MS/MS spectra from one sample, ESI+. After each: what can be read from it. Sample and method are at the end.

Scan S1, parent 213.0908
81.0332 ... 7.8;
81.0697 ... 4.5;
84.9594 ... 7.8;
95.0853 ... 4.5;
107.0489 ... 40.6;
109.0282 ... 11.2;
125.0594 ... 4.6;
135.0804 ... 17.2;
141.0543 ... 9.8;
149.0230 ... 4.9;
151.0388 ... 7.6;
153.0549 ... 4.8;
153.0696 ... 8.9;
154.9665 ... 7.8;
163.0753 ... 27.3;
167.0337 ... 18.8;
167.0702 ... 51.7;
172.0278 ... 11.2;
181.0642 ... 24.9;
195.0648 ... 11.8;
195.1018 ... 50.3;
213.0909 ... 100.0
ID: Composition C14H13O2+; not identified further. May be an in-source fragment. Retention time: 492 s.

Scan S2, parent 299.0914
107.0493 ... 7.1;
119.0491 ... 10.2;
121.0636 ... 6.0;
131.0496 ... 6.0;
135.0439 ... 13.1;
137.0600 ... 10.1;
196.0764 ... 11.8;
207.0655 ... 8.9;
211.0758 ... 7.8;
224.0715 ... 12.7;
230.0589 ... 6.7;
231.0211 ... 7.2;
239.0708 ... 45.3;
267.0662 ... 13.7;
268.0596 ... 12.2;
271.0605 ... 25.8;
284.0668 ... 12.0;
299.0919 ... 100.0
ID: Best ion formula, uncertain: C17H15O5+. Retention time: 492 s.
Peak formulas, by exact mass: 299.0919 = C17H15O5+ precursor | 271.0605 = C15H11O5+ (loss of C2H4) | 267.0662 = C16H11O4+ (loss of CH4O) | 239.0708 = C15H11O3+ (loss of C2H4O2) | 211.0758 = C14H11O2+ (loss of C3H4O3) | 207.0655 = C11H11O4+ (loss of C6H4O) | 137.0600 = C8H9O2+ (loss of C9H6O3) | 135.0439 = C8H7O2+ (loss of C9H8O3) | 131.0496 = C9H7O+ (loss of C8H8O4) | 121.0636 = C8H9O+ (loss of C9H6O4) | 119.0491 = C8H7O+ (loss of C9H8O4) | 107.0493 = C7H7O+ (loss of C10H8O4)

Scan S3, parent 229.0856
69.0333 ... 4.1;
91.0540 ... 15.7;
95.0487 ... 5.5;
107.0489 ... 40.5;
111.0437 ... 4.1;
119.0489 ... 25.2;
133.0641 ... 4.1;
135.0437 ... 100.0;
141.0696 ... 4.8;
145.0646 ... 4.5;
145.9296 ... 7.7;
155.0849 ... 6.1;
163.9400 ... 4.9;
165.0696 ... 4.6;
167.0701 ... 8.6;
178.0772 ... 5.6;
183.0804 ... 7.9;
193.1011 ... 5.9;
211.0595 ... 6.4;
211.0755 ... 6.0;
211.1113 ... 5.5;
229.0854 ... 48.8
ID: Tentatively O=C1C=C(C=Cc2ccc(O)cc2)C=C(O)C1 or a related isomer (C14H12O3, [M+H]+). Retention time: 493 s.
Peak formulas, by exact mass: 229.0854 = C14H13O3+ precursor | 211.0755 = C14H11O2+ (loss of H2O) | 183.0804 = C13H11O+ (loss of CH2O2) | 165.0696 = C13H9+ (loss of CH2O2 + H2O) | 155.0849 = C12H11+ (loss of C2H2O3) | 145.0646 = C10H9O+ (loss of C4H4O2) | 141.0696 = C11H9+ (loss of C3H4O3) | 135.0437 = C8H7O2+ (loss of C6H6O) | 133.0641 = C9H9O+ (loss of C5H4O2) | 119.0489 = C8H7O+ (loss of C6H6O2) | 111.0437 = C6H7O2+ (loss of C8H6O) | 107.0489 = C7H7O+ (loss of C7H6O2) | 95.0487 = C6H7O+ (loss of C8H6O2) | 91.0540 = C7H7+ (loss of C7H6O3) | 69.0333 = C4H5O+ (loss of C10H8O2)
Candidates for C14H12O3 [M+H]+, with the chance of each: O=C1C=C(C=Cc2ccc(O)cc2)C=C(O)C1 0.21 | other 0.79

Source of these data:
Organisms in the study include: Bacteria, Fungi
MS platform: Q Exactive Plus
Preparation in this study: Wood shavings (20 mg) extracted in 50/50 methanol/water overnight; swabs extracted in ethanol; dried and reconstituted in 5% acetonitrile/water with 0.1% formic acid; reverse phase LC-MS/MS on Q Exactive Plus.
Run details: extract: 50% methanol soak; method: reverse phase LC-MS/MS, Q Exactive Plus; material: wood shavings extract
Data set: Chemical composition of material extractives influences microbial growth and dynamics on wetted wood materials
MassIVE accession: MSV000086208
